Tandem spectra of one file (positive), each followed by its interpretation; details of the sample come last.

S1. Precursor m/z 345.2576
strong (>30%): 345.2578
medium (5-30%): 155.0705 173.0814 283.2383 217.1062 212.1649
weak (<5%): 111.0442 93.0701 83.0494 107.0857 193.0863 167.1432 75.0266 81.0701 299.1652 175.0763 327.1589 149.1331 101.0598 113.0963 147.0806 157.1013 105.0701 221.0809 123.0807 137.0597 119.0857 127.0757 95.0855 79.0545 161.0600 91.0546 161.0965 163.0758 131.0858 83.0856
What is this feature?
Fragments with one fitting formula: 167.1432 C11H19O+, 157.1013 C12H13+, 131.0858 C10H11+, 127.0757 C7H11O2+, 123.0807 C8H11O+, 119.0857 C9H11+, 113.0963 C7H13O+, 111.0442 C6H7O2+, 107.0857 C8H11+, 105.0701 C8H9+, 101.0598 C5H9O2+, 95.0855 C7H11+, 93.0701 C7H9+, 91.0546 C7H7+, 83.0856 C6H11+, 83.0494 C5H7O+, 81.0701 C6H9+, 79.0545 C6H7+. No confident formula. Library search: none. Retention time: 451 s.

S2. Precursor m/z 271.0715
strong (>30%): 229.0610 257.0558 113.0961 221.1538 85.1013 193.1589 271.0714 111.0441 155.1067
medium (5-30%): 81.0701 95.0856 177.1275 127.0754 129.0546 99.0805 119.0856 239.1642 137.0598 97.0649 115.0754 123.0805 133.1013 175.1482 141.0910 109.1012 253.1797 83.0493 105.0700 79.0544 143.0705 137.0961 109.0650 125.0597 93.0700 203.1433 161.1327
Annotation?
Mass differences fit C2H2O to 229.0610. Fragments with one fitting formula: 155.1067 C9H15O2+, 143.0705 C7H11O3+, 141.0910 C8H13O2+, 137.0961 C9H13O+, 137.0598 C8H9O2+, 133.1013 C10H13+, 129.0546 C6H9O3+, 127.0754 C7H11O2+, 125.0597 C7H9O2+, 123.0805 C8H11O+, 119.0856 C9H11+, 115.0754 C6H11O2+, 113.0961 C7H13O+, 111.0441 C6H7O2+, 109.1012 C8H13+, 109.0650 C7H9O+, 105.0700 C8H9+, 99.0805 C6H11O+, 97.0649 C6H9O+, 95.0856 C7H11+, 93.0700 C7H9+, 85.1013 C6H13+, 83.0493 C5H7O+, 81.0701 C6H9+, 79.0544 C6H7+. No confident formula. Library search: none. Retention time: 457 s.

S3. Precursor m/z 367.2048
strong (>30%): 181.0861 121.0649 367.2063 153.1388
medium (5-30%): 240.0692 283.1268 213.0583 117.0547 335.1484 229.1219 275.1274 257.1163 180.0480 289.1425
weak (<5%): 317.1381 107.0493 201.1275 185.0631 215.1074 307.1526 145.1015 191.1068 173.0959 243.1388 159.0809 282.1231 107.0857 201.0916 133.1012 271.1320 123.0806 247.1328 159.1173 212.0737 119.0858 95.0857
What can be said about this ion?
Likely formula C19H30N2O3S ([M+H]+, ion C19H31N2O3S+). This scan alone may not settle the call. Confidence 0.74. Retention time: 459 s.
Chance of each structure for C19H30N2O3S [M+H]+: O=C(CSCCO)NCCCOc1cccc(CN2CCCCC2)c1 (0.13); COc1ccc(CN(C(=S)NC(C)C)C2CCCC2)c(OC)c1OC (0.05); not listed (0.82)
Peaks: 107.0493 C7H7O+; 117.0547 C5H9O3+; 121.0649 C8H9O+; 153.1388 C9H17N2+; 180.0480 C9H10NOS+ (C10H21NO2 lost); 181.0861 C10H13O3+ (C9H18N2S lost); 185.0631 C9H13O2S+ (C10H18N2O lost); 201.1275 C14H17O+ (C5H14N2O2S lost); 213.0583 C10H13O3S+ (C9H18N2 lost); 215.1074 C14H15O2+ (C5H16N2OS lost); 229.1219 C15H17O2+ (C4H14N2OS lost); 240.0692 C11H14NO3S+ (C8H17N lost); 283.1268 C17H19N2S+ (C2H12O3 lost); 367.2063 precursor

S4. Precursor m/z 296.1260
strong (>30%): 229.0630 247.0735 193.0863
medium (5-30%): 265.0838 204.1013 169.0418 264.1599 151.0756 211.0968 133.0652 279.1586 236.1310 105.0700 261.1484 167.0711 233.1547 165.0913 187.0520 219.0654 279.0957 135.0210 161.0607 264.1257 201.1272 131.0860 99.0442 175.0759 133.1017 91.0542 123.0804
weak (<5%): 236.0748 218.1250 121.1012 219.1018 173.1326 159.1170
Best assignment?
Probably not a sample metabolite as such: calcium adduct ion, CaC10H23N3O3Na+. Confidence 0.53. Retention time: 496 s.

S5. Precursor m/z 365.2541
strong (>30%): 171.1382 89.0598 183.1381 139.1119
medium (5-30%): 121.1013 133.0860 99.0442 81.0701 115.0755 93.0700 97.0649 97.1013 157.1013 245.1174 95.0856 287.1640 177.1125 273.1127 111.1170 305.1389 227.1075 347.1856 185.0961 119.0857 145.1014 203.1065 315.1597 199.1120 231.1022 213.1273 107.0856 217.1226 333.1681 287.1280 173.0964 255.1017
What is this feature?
Tentative composition C18H37O7+. Another ion of the same compound would help confirm this. Confidence 0.85. Retention time: 501 s.
Peaks: 81.0701 C6H9+; 89.0598 C4H9O2+; 93.0700 C7H9+; 95.0856 C7H11+; 97.0649 C6H9O+; 97.1013 C7H13+; 99.0442 C5H7O2+; 107.0856 C8H11+; 111.1170 C8H15+; 115.0755 C6H11O2+; 119.0857 C9H11+; 121.1013 C9H13+; 133.0860 C6H13O3+; 139.1119 C9H15O+; 145.1014 C11H13+; 157.1013 C12H13+; 171.1382 C10H19O2+ (C8H18O5 lost); 173.0964 C12H13O+ (C6H24O6 lost); 177.1125 C8H17O4+ (C10H20O3 lost); 183.1381 C11H19O2+ (C7H18O5 lost); 185.0961 C13H13O+ (C5H24O6 lost); 199.1120 C14H15O+ (C4H22O6 lost)

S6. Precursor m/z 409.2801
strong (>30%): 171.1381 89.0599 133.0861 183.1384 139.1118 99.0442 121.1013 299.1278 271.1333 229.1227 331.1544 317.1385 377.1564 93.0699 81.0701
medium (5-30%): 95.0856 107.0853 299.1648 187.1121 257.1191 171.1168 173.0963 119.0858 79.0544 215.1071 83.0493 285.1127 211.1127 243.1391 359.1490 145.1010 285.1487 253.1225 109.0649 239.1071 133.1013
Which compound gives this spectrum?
Tentative composition C20H41O8+. Confidence 0.54. Retention time: 505 s.
Peaks: 79.0544 C6H7+; 81.0701 C6H9+; 83.0493 C5H7O+; 89.0599 C4H9O2+; 93.0699 C7H9+; 95.0856 C7H11+; 99.0442 C5H7O2+; 107.0853 C8H11+; 109.0649 C7H9O+; 119.0858 C9H11+; 121.1013 C9H13+; 133.0861 C6H13O3+; 133.1013 C10H13+; 139.1118 C9H15O+; 145.1010 C11H13+; 171.1168 C13H15+; 171.1381 C10H19O2+; 173.0963 C12H13O+; 183.1384 C11H19O2+; 187.1121 C13H15O+; 211.1127 C15H15O+ (C5H26O7 lost); 215.1071 C14H15O2+ (C6H26O6 lost)

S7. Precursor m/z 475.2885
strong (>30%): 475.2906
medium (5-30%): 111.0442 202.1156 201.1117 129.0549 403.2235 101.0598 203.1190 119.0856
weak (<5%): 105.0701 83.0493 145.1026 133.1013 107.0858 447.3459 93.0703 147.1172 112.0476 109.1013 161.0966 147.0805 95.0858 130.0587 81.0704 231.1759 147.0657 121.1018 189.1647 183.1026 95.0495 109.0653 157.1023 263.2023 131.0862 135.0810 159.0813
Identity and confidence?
Fragments with one fitting formula: 147.1172 C11H15+, 147.0657 C6H11O4+, 135.0810 C9H11O+, 133.1013 C10H13+, 129.0549 C6H9O3+, 119.0856 C9H11+, 111.0442 C6H7O2+, 109.1013 C8H13+, 109.0653 C7H9O+, 107.0858 C8H11+, 105.0701 C8H9+, 101.0598 C5H9O2+, 95.0858 C7H11+, 95.0495 C6H7O+, 93.0703 C7H9+, 83.0493 C5H7O+, 81.0704 C6H9+. No confident formula. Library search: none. Retention time: 523 s.

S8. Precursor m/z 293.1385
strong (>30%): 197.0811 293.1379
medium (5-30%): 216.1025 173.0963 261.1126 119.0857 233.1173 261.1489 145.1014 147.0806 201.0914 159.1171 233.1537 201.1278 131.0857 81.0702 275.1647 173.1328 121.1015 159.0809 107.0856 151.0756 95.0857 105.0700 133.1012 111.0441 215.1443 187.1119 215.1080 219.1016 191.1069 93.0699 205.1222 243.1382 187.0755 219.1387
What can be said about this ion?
Tentative composition C16H21O5+. Confidence 0.80. Retention time: 537 s.
Chance of each structure for C16H20O5 [M+H]+: COC(=O)CC1C(C)=CCC2C(=O)C=C(OC)C(=O)C21C (0.09); CC(=O)OC1C2CC(=O)OC2CC(C)C2C=CC(=O)C21C (0.04); CC(=O)OC1CC2(C)OC23CC=C(C)C3C2OC(=O)CC12 (0.03); not listed (0.84)
Peaks: 81.0702 C6H9+; 93.0699 C7H9+; 95.0857 C7H11+ (C9H10O5 lost); 105.0700 C8H9+ (C8H12O5 lost); 107.0856 C8H11+ (C8H10O5 lost); 111.0441 C6H7O2+ (C10H14O3 lost); 119.0857 C9H11+ (C7H10O5 lost); 121.1015 C9H13+ (C7H8O5 lost); 131.0857 C10H11+ (C6H10O5 lost); 133.1012 C10H13+ (C6H8O5 lost); 145.1014 C11H13+ (C5H8O5 lost); 147.0806 C10H11O+ (C6H10O4 lost); 151.0756 C9H11O2+ (C7H10O3 lost); 159.0809 C11H11O+ (C5H10O4 lost); 159.1171 C12H15+ (C4H6O5 lost); 173.0963 C12H13O+ (C4H8O4 lost); 173.1328 C13H17+ (C3H4O5 lost); 187.0755 C12H11O2+ (C4H10O3 lost); 187.1119 C13H15O+ (C3H6O4 lost); 191.1069 C12H15O2+ (C4H6O3 lost); 197.0811 C10H13O4+ (C6H8O lost); 201.0914 C13H13O2+ (C3H8O3 lost); 201.1278 C14H17O+ (C2H4O4 lost); 205.1222 C13H17O2+ (C3H4O3 lost); 215.1443 C15H19O+ (CH2O4 lost); 219.1016 C13H15O3+ (C3H6O2 lost); 219.1387 C14H19O2+ (C2H2O3 lost); 233.1173 C14H17O3+ (C2H4O2 lost); 261.1126 C15H17O4+ (CH4O lost); 293.1379 precursor

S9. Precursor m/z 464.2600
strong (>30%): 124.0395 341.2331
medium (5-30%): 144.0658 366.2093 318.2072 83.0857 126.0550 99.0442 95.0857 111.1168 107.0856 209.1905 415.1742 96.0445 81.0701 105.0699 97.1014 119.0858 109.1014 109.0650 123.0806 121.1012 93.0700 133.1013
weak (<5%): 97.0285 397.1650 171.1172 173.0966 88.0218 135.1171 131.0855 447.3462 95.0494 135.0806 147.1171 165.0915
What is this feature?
Candidate ion formulas, none certain: C22H43NO5PS+ 0.63. Top candidate: [M+H]+ of C22H42NO5PS. Assuming C22H43NO5PS+: assigned ions: 209.1905 C14H25O+, 173.0966 C12H13O+, 171.1172 C13H15+, 165.0915 C10H13O2+, 147.1171 C11H15+, 135.1171 C10H15+, 135.0806 C9H11O+, 133.1013 C10H13+, 131.0855 C10H11+, 126.0550 C6H8NO2+, 124.0395 C6H6NO2+, 123.0806 C8H11O+, 121.1012 C9H13+, 119.0858 C9H11+, 111.1168 C8H15+, 109.1014 C8H13+, 109.0650 C7H9O+, 107.0856 C8H11+, 105.0699 C8H9+, 99.0442 C5H7O2+, 97.1014 C7H13+, 97.0285 C5H5O2+, 96.0445 C5H6NO+, 95.0857 C7H11+, 95.0494 C6H7O+, 93.0700 C7H9+, 88.0218 C3H6NS+, 83.0857 C6H11+, 81.0701 C6H9+. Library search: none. Retention time: 541 s.

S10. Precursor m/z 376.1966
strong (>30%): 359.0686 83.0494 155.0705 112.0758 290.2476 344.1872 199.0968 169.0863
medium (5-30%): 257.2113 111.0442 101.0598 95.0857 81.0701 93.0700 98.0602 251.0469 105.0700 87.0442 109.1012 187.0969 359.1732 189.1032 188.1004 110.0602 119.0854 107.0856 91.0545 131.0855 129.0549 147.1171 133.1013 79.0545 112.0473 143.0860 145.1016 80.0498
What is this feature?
Tentative composition C17H30NO8+. This scan alone may not settle the call. Confidence 0.86. Retention time: 543 s.
Peaks: 79.0545 C6H7+; 81.0701 C6H9+; 83.0494 C5H7O+; 87.0442 C4H7O2+; 91.0545 C7H7+; 93.0700 C7H9+; 95.0857 C7H11+; 101.0598 C5H9O2+; 105.0700 C8H9+; 107.0856 C8H11+; 109.1012 C8H13+; 111.0442 C6H7O2+; 119.0854 C9H11+; 129.0549 C6H9O3+; 131.0855 C10H11+; 133.1013 C10H13+; 143.0860 C11H11+; 145.1016 C11H13+; 147.1171 C11H15+; 155.0705 C8H11O3+; 169.0863 C9H13O3+; 187.0969 C9H15O4+ (C8H15NO4 lost); 199.0968 C10H15O4+ (C7H15NO4 lost); 257.2113 C15H29O3+ (C2HNO5 lost)

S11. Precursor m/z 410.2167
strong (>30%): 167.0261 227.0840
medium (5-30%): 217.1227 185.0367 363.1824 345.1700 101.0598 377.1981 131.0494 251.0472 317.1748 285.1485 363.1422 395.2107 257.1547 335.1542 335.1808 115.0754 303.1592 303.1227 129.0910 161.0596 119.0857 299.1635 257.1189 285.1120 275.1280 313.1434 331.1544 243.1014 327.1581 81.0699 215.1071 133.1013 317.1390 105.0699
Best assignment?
Tentative composition C21H32NO7+. This scan alone may not settle the call. Some main peaks are unassigned, so the spectrum may be mixed. Retention time: 544 s.

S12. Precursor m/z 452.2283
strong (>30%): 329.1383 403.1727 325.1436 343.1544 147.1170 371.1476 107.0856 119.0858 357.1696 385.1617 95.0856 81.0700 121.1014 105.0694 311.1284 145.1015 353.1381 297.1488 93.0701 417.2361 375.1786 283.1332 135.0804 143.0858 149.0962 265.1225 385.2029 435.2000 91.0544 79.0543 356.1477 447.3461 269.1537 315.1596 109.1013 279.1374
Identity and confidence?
Likely formula C23H30O8 ([M+NH4]+, ion C23H34NO8+). Confidence 0.98. Retention time: 545 s.
Peaks: 79.0543 C6H7+; 81.0700 C6H9+; 91.0544 C7H7+; 93.0701 C7H9+; 95.0856 C7H11+; 105.0694 C8H9+; 107.0856 C8H11+; 109.1013 C8H13+; 119.0858 C9H11+; 121.1014 C9H13+; 135.0804 C9H11O+; 143.0858 C11H11+; 145.1015 C11H13+; 147.1170 C11H15+; 149.0962 C10H13O+; 269.1537 C18H21O2+ (C5H13NO6 lost); 315.1596 C19H23O4+ (C4H11NO4 lost); 325.1436 C20H21O4+ (C3H13NO4 lost); 343.1544 C20H23O5+ (C3H11NO3 lost); 353.1381 C21H21O5+ (C2H13NO3 lost); 356.1477 C17H24O8+•; 357.1696 C21H25O5+ (C2H9NO3 lost)

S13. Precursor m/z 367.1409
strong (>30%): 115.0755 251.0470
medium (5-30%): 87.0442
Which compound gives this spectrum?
Fragments with one fitting formula: 115.0755 C6H11O2+, 87.0442 C4H7O2+. No confident formula. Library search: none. Retention time: 547 s.

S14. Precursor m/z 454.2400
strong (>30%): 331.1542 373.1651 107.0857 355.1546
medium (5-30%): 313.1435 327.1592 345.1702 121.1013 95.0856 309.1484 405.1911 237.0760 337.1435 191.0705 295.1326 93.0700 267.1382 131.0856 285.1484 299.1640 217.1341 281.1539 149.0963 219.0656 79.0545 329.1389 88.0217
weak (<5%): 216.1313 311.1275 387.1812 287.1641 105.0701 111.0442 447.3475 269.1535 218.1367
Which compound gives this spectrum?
Fragments with one fitting formula: 149.0963 C10H13O+, 131.0856 C10H11+, 121.1013 C9H13+, 107.0857 C8H11+, 95.0856 C7H11+, 93.0700 C7H9+, 79.0545 C6H7+. No confident formula. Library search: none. Retention time: 550 s.

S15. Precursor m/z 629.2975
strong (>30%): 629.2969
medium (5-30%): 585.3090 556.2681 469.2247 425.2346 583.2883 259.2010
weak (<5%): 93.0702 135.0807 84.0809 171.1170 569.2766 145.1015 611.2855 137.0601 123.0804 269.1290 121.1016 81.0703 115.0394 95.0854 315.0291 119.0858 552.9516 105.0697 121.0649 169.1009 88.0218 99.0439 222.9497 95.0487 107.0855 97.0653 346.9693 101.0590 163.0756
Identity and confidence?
Tentative composition C35H41N4O7+. This scan alone may not settle the call. Confidence 0.78. Retention time: 562 s.
Peaks: 81.0703 C6H9+; 84.0809 C5H10N+; 93.0702 C7H9+; 95.0487 C6H7O+; 95.0854 C7H11+; 97.0653 C6H9O+; 99.0439 C5H7O2+; 101.0590 C5H9O2+; 105.0697 C8H9+; 107.0855 C8H11+; 115.0394 C5H7O3+; 119.0858 C9H11+; 121.0649 C8H9O+; 121.1016 C9H13+; 123.0804 C8H11O+; 135.0807 C9H11O+; 137.0601 C8H9O2+; 145.1015 C11H13+; 163.0756 C10H11O2+; 169.1009 C13H13+; 171.1170 C13H15+; 259.2010 C13H27N2O3+; 269.1290 C16H17N2O2+; 425.2346 C27H29N4O+; 469.2247 C28H29N4O3+ (C7H12O4 lost); 556.2681 C32H36N4O5+•; 569.2766 C33H37N4O5+ (C2H4O2 lost); 585.3090 C34H41N4O5+ (CO2 lost); 611.2855 C35H39N4O6+ (H2O lost); 629.2969 precursor

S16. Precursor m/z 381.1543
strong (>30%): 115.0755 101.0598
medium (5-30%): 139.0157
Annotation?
Candidate ion formulas, none certain: C19H25O8+ 0.52. Top candidate: [M+H]+ of C19H24O8. Assuming C19H25O8+: peaks explained: 115.0755 C6H11O2+, 101.0598 C5H9O2+. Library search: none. Retention time: 566 s.

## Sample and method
Source given for the study: environmental samples
Mass spectrometer: Q Exactive
This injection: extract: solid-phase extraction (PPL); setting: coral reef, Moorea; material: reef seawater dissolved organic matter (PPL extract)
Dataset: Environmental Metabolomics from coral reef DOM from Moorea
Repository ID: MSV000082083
